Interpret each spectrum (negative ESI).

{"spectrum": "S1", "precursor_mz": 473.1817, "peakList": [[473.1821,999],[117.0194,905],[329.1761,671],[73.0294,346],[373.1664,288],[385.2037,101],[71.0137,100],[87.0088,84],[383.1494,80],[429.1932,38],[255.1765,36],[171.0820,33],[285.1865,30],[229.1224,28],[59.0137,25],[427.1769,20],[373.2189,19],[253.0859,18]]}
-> Ion C25H29O9-, likely [M-H]- of C25H30O9; structure open.
Peak formulas, by exact mass: 71.0137 C3H3O2-; 73.0294 C3H5O2-; 87.0088 C3H3O3-; 117.0194 C4H5O4-; 329.1761 C20H25O4-; 373.1664 C21H25O6-; 383.1494 C22H23O6-; 429.1932 C24H29O7-; 473.1821 C25H29O9- precursor

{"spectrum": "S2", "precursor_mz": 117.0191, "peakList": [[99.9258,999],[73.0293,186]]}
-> The ion is C4H5O4-.

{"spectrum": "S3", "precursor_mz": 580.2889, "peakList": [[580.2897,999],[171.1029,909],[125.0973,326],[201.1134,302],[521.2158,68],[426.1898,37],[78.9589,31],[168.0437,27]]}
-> Tentative composition C26H47NO11P-. Likely class: Glycerophospholipids.
Peak formulas, by exact mass: 125.0973 C8H13O-; 171.1029 C9H15O3-; 201.1134 C10H17O4-; 426.1898 C17H33NO9P-; 521.2158 C23H38O11P-; 580.2897 C26H47NO11P- precursor

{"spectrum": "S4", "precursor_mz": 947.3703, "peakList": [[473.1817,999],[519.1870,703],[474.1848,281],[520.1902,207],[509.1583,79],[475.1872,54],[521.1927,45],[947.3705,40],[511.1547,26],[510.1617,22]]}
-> Tentative composition C50H59O18-.
Peak formulas, by exact mass: 473.1817 C25H29O9-; 519.1870 C26H31O11-; 947.3705 C50H59O18- precursor

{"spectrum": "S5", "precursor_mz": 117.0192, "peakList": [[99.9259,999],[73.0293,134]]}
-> The ion is C4H5O4-.

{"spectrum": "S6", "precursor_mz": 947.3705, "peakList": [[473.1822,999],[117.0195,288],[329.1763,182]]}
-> Tentative composition C50H59O18-.
Peak formulas, by exact mass: 117.0195 C4H5O4-; 329.1763 C20H25O4-; 473.1822 C25H29O9-

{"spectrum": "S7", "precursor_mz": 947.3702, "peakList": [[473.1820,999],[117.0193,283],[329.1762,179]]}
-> Tentative composition C50H59O18-.
Peak formulas, by exact mass: 117.0193 C4H5O4-; 329.1762 C20H25O4-; 473.1820 C25H29O9-

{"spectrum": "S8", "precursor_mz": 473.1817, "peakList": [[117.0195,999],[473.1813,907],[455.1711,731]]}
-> The ion is C25H29O9-.
Peak formulas, by exact mass: 117.0195 C4H5O4-; 455.1711 C25H27O8-; 473.1813 C25H29O9- precursor
